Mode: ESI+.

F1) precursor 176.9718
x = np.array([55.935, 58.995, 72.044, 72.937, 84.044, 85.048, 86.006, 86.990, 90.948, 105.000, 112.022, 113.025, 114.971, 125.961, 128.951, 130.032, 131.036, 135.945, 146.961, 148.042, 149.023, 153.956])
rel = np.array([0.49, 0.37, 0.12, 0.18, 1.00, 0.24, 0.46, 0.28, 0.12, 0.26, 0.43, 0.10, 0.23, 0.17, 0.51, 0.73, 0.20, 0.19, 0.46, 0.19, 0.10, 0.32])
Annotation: Likely inorganic or metal-containing ion. This scan alone may not settle the call. tR 69 s.

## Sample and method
Source: Mus musculus
Mass spectrometer: Q Exactive
Genotype: Baat knockout
Extract: 70% methanol
Material: feces
Title: BAAT knockout mouse metabolome
Keywords: Mouse, bile acid, BAAT
